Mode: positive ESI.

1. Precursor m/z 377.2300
57.0337   7 "C3H5O+"
67.9036   5
79.0543   7 "C6H7+"
81.0698   21 "C6H9+"
91.0541   9 "C7H7+"
93.0701   10 "C7H9+"
97.0448   6
97.0644   7 "C6H9O+"
105.0699   8 "C8H9+"
107.0488   9 "C7H7O+"
109.0648   9 "C7H9O+"
117.0695   11 "C9H9+"
119.0853   10 "C9H11+"
129.0537   6 "C6H9O3+"
131.0849   12 "C10H11+"
133.1008   10 "C10H13+"
143.0855   8 "C11H11+"
210.0774   6
222.2741   6
359.2219   13
377.2307   100 "precursor"
ID: Ion formula C20H34NaO5+; adduct and structure open. A better scan would help confirm this. Retention 288 s.
Chance of each structure for C20H34O5 [M+Na]+: 0.38 dinoprost, CCCCCC(O)C=CC1C(O)CC(O)C1CC=CCCCC(=O)O; 0.08 alprostadil, CCCCCC(O)C=CC1C(O)CC(=O)C1CCCCCCC(=O)O; 0.03 13,14-dihydro-15-keto Prostaglandin E1, CCCCCC(=O)CCC1C(O)CC(=O)C1CCCCCCC(=O)O; 0.51 something else

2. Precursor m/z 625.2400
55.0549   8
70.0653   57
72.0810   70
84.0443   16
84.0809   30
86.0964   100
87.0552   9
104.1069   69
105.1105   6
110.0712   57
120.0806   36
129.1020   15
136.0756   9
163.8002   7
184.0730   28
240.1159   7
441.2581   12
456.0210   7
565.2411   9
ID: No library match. No formula scored well. Fragments with one fitting formula: 136.0756 C8H10NO+, 129.1020 C6H13N2O+, 120.0806 C8H10N+, 110.0712 C5H8N3+, 104.1069 C5H14NO+, 87.0552 C3H7N2O+, 86.0964 C5H12N+, 84.0809 C5H10N+, 84.0443 C4H6NO+, 72.0810 C4H10N+, 70.0653 C4H8N+. Commonly read as 120.0806 (phenylalanine immonium), 110.0712 (histidine immonium), 104.1069 (choline), though other structures fit. Retention 288 s.

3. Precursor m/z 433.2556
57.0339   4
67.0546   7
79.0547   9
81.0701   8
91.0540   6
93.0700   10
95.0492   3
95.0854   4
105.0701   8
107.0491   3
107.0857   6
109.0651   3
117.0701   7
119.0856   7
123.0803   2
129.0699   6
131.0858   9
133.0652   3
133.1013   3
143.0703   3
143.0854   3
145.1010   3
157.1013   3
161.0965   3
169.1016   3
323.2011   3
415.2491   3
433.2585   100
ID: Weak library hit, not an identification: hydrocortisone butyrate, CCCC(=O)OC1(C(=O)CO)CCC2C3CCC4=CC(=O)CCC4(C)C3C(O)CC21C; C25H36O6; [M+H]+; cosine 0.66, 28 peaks. Candidate ion formulas, none certain: C23H38NaO6+ 0.20. Fragments with one fitting formula: 169.1016 C13H13+, 157.1013 C12H13+, 145.1010 C11H13+, 143.0854 C11H11+, 143.0703 C7H11O3+, 133.1013 C10H13+, 131.0858 C10H11+, 129.0699 C10H9+, 123.0803 C8H11O+, 119.0856 C9H11+, 117.0701 C9H9+, 109.0651 C7H9O+, 107.0857 C8H11+, 107.0491 C7H7O+, 105.0701 C8H9+, 95.0854 C7H11+, 95.0492 C6H7O+, 93.0700 C7H9+, 91.0540 C7H7+, 81.0701 C6H9+, 79.0547 C6H7+, 67.0546 C5H7+, 57.0339 C3H5O+. Commonly read as 91.0540 (benzyl or tropylium), though other structures fit. Retention 289 s.

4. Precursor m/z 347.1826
69.0700   5 "C5H9+"
71.0858   8 "C5H11+"
80.9480   5
81.0698   16 "C6H9+"
91.0542   4 "C7H7+"
101.0597   8 "C5H9O2+"
105.0698   6 "C8H9+"
107.0491   7 "C7H7O+"
107.0853   6 "C8H11+"
109.0646   8 "C7H9O+"
111.0440   9 "C6H7O2+"
119.0851   7 "C9H11+"
121.0647   4 "C8H9O+"
131.0858   4 "C10H11+"
132.9845   4
149.0598   6 "C9H9O2+"
151.1115   7 "C10H15O+"
155.0863   4 "C12H11+"
163.1114   20 "C11H15O+"
165.0913   6 "C10H13O2+"
203.1432   7 "C14H19O+"
297.1852   6
315.1964   9
329.1718   4 "C18H26NaO4+ (loss of H2O)"
329.2112   6
347.1828   100 "precursor"
ID: Tentative composition C18H28NaO5+. A better scan would help confirm this. Retention 289 s.

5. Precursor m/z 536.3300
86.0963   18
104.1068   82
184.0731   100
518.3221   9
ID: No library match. Candidate ion formulas, none certain: C28H46N3O7+ 0.10. Fragments with one fitting formula: 104.1068 C5H14NO+, 86.0963 C5H12N+. Commonly read as 104.1068 (choline), though other structures fit. Retention 290 s.

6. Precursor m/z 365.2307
57.0339   8 "C3H5O+"
67.0545   18 "C5H7+"
71.0857   31 "C5H11+"
79.0543   14 "C6H7+"
81.0699   20 "C6H9+"
91.0542   16 "C7H7+"
93.0700   15 "C7H9+"
95.0855   16 "C7H11+"
99.0803   30 "C6H11O+"
107.0491   20 "C7H7O+"
107.0853   9 "C8H11+"
109.0646   9 "C7H9O+"
111.0438   9 "C6H7O2+"
119.0856   9 "C9H11+"
121.0645   15 "C8H9O+"
133.1008   8 "C10H13+"
138.0549   22
147.0803   14 "C10H11O+"
151.1116   9 "C10H15O+"
157.1009   8 "C12H13+"
168.0654   8
175.1120   19 "C12H15O+"
189.1266   14 "C13H17O+"
245.1895   8 "C17H25O+"
273.1858   27 "C18H25O2+ (loss of C3H8O3)"
291.1960   29 "C18H27O3+ (loss of C3H6O2)"
315.1949   9 "C20H27O3+ (loss of CH6O2)"
365.2307   100 "precursor"
ID: Tentative composition C21H33O5+. A better scan would help confirm this. Retention 290 s.

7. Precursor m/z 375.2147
55.0182   5 "C3H3O+"
57.0338   15 "C3H5O+"
67.0544   11 "C5H7+"
79.0544   9 "C6H7+"
81.0701   11 "C6H9+"
91.0540   15 "C7H7+"
93.0699   13 "C7H9+"
95.0855   9 "C7H11+"
105.0698   10 "C8H9+"
107.0855   8 "C8H11+"
109.0646   5 "C7H9O+"
117.0694   12 "C9H9+"
119.0853   9 "C9H11+"
129.0543   59 "C6H9O3+"
129.0695   12 "C10H9+"
131.0852   10 "C10H11+"
133.1011   9 "C10H13+"
135.0804   5 "C9H11O+"
143.0852   8 "C11H11+"
145.1010   10 "C11H13+"
147.0804   5 "C10H11O+"
157.1008   8 "C12H13+"
161.0954   5 "C11H13O+"
171.1164   5 "C13H15+"
195.1168   5 "C15H15+"
283.2055   11 "C20H27O+ (loss of H5NaO4)"
339.1953   8
375.2134   100 "precursor"
ID: Tentative composition C20H32NaO5+. Retention 290 s.

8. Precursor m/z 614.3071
60.0811   5 "C3H10N+"
86.0964   24 "C5H12N+"
104.1068   91 "C5H14NO+"
124.9999   7 "C2H6O4P+"
184.0731   100 "C5H15NO4P+"
ID: Tentative composition C30H49NO10P+. Retention 291 s.

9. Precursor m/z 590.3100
86.0963   15 "C5H12N+"
104.1069   32 "C5H14NO+"
124.9997   5 "C2H6O4P+"
140.0680   12
184.0731   100 "C5H15NO4P+"
ID: Tentative composition C28H49NO10P+. Retention 291 s.

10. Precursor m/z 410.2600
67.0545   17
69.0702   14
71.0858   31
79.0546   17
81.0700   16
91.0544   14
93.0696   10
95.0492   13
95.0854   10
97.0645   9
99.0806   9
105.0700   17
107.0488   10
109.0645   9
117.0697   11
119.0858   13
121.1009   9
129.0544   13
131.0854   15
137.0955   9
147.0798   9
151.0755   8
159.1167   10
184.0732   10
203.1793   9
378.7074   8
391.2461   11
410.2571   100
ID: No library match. No formula scored well. Fragments with one fitting formula: 159.1167 C12H15+, 151.0755 C9H11O2+, 131.0854 C10H11+, 129.0544 C6H9O3+, 121.1009 C9H13+, 119.0858 C9H11+, 117.0697 C9H9+, 109.0645 C7H9O+, 107.0488 C7H7O+, 105.0700 C8H9+, 99.0806 C6H11O+, 97.0645 C6H9O+, 95.0854 C7H11+, 95.0492 C6H7O+, 93.0696 C7H9+, 91.0544 C7H7+, 81.0700 C6H9+, 79.0546 C6H7+, 71.0858 C5H11+, 69.0702 C5H9+, 67.0545 C5H7+. Commonly read as 91.0544 (benzyl or tropylium), though other structures fit. Retention 291 s.

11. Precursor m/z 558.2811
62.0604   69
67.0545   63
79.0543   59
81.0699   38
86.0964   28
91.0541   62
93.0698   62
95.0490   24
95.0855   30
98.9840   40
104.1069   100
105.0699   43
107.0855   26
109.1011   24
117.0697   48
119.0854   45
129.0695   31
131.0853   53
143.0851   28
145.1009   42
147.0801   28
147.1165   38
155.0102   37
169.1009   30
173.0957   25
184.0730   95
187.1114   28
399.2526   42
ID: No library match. Candidate ion formulas, none certain: C27H45NO9P+ 0.75. The first would be C27H44NO9P as [M+H]+. Assuming C27H45NO9P+: fragment formulas: 399.2526 C25H35O4+, 187.1114 C13H15O+, 184.0730 C5H15NO4P+, 173.0957 C12H13O+, 169.1009 C13H13+, 155.0102 C3H8O5P+, 147.1165 C11H15+, 147.0801 C10H11O+, 145.1009 C11H13+, 143.0851 C11H11+, 131.0853 C10H11+, 129.0695 C10H9+, 119.0854 C9H11+, 117.0697 C9H9+, 109.1011 C8H13+, 107.0855 C8H11+, 105.0699 C8H9+, 104.1069 C5H14NO+, 98.9840 H4O4P+, 95.0855 C7H11+, 95.0490 C6H7O+, 93.0698 C7H9+, 91.0541 C7H7+, 86.0964 C5H12N+, 81.0699 C6H9+, 79.0543 C6H7+, 67.0545 C5H7+, 62.0604 C2H8NO+. Retention 291 s.

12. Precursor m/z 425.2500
55.0183   1 "C3H3O+"
55.0547   1 "C4H7+"
81.0700   1 "C6H9+"
125.0958   1 "C8H13O+"
183.0623   1 "C7H12NaO4+"
184.0725   1
269.1352   2 "C12H22NaO5+"
299.1454   11 "C13H24NaO6+"
311.1445   1
407.2399   1 "C21H36NaO6+ (loss of H2O)"
425.2503   100 "precursor"
ID: Ion C21H38NaO7+, likely [M+Na]+ of C21H38O7; structure open. Retention 292 s.

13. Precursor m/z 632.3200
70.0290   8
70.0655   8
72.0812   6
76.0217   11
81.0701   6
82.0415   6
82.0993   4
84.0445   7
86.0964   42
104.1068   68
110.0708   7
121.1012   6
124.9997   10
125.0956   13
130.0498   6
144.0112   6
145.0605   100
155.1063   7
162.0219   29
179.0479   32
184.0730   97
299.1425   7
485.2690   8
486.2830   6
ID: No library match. No formula scored well. Fragments with one fitting formula: 155.1063 C9H15O2+, 145.0605 C5H9N2O3+, 130.0498 C5H8NO3+, 121.1012 C9H13+, 110.0708 C5H8N3+, 104.1068 C5H14NO+, 86.0964 C5H12N+, 84.0445 C4H6NO+, 81.0701 C6H9+, 72.0812 C4H10N+, 70.0655 C4H8N+, 70.0290 C3H4NO+. Commonly read as 104.1068 (choline), though other structures fit. Retention 292 s.

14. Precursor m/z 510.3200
86.0964   19 "C5H12N+"
104.1068   61 "C5H14NO+"
184.0731   100 "C5H15NO4P+"
510.3170   9 "precursor"
ID: A weak lead: LPC 16:1;O, C24H48NO8P, [M+H]+. Retention 294 s.

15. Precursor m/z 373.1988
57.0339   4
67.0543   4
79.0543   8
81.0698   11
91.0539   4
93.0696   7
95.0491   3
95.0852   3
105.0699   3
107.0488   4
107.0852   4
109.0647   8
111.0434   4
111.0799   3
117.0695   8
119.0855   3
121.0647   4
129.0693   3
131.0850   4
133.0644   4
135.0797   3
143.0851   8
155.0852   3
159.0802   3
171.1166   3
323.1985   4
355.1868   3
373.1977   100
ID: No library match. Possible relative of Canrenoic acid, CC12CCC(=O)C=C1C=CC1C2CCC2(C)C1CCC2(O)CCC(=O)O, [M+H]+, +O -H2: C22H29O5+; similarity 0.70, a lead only. Candidate ion formulas, none certain: C15H34O8P+ 0.18. Fragments with one fitting formula: 171.1166 C13H15+, 155.0852 C12H11+, 143.0851 C11H11+, 131.0850 C10H11+, 129.0693 C10H9+, 121.0647 C8H9O+, 119.0855 C9H11+, 117.0695 C9H9+, 109.0647 C7H9O+, 107.0852 C8H11+, 107.0488 C7H7O+, 105.0699 C8H9+, 95.0852 C7H11+, 95.0491 C6H7O+, 93.0696 C7H9+, 91.0539 C7H7+, 81.0698 C6H9+, 79.0543 C6H7+, 67.0543 C5H7+, 57.0339 C3H5O+. Commonly read as 91.0539 (benzyl or tropylium), though other structures fit. Retention 294 s.

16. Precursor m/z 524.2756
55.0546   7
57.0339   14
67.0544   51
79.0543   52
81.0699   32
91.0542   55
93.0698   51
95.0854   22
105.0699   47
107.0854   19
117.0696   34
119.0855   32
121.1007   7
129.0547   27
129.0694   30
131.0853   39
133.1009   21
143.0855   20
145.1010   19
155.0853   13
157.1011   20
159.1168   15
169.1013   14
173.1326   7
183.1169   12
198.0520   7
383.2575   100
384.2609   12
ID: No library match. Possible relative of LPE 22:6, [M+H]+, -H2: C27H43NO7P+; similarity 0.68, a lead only. Candidate ion formulas, none certain: C27H43NO7P+ 0.50. Neutral losses: C2H8NO4P to 383.2575. Fragments with one fitting formula: 173.1326 C13H17+, 169.1013 C13H13+, 159.1168 C12H15+, 157.1011 C12H13+, 155.0853 C12H11+, 145.1010 C11H13+, 143.0855 C11H11+, 133.1009 C10H13+, 131.0853 C10H11+, 129.0694 C10H9+, 129.0547 C6H9O3+, 121.1007 C9H13+, 119.0855 C9H11+, 117.0696 C9H9+, 107.0854 C8H11+, 105.0699 C8H9+, 95.0854 C7H11+, 93.0698 C7H9+, 91.0542 C7H7+, 81.0699 C6H9+, 79.0543 C6H7+, 67.0544 C5H7+, 57.0339 C3H5O+, 55.0546 C4H7+. Commonly read as 91.0542 (benzyl or tropylium), though other structures fit. Retention 294 s.

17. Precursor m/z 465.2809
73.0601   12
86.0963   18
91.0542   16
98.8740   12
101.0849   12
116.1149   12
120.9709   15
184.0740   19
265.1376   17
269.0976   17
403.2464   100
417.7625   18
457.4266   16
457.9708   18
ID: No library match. No formula scored well. Fragments with one fitting formula: 91.0542 C7H7+, 86.0963 C5H12N+. Commonly read as 91.0542 (benzyl or tropylium), though other structures fit. Retention 294 s.

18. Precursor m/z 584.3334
86.0964   13 "C5H12N+"
104.1068   19 "C5H14NO+"
184.0730   100 "C5H15NO4P+"
ID: A weak lead: LPC 22:6;O, C30H50NO8P, [M+H]+. Retention 297 s.

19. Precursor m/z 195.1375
58.0655   25
67.0545   38 "C5H7+"
71.9520   20
79.0544   26 "C6H7+"
81.0335   16 "C5H5O+"
81.0700   94 "C6H9+"
91.0540   16 "C7H7+"
93.0698   62 "C7H9+"
95.0853   55 "C7H11+"
97.0647   21 "C6H9O+ (loss of C6H10O)"
107.0855   35 "C8H11+ (loss of C4H8O2)"
112.9782   16
113.9636   100
117.0696   17 "C9H9+ (loss of C3H10O2)"
121.0647   23 "C8H9O+ (loss of C4H10O)"
121.1010   16 "C9H13+ (loss of C3H6O2)"
130.9887   15
131.0855   14 "C10H11+ (loss of C2H8O2)"
131.9742   39
133.1011   24 "C10H13+ (loss of C2H6O2)"
135.0439   96
135.0800   17 "C9H11O+ (loss of C3H8O)"
135.1165   72 "C10H15+ (loss of C2H4O2)"
136.0471   32
149.1326   41 "C11H17+ (loss of CH2O2)"
159.1169   36 "C12H15+ (loss of 2 H2O)"
177.1269   32 "C12H17O+ (loss of H2O)"
195.1378   51 "precursor"
ID: Ion formula C12H19O2+; adduct and structure open. Retention 297 s.

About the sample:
Source: Mus musculus
MS platform: Q Exactive
Preparation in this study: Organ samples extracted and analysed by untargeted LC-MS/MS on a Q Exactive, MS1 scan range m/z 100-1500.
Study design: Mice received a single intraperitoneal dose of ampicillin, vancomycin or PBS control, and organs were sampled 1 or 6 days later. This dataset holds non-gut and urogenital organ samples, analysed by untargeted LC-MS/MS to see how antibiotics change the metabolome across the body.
Sex: female
Material: heart
Data set: ABX 3D Mouse Plates 22-28
MassIVE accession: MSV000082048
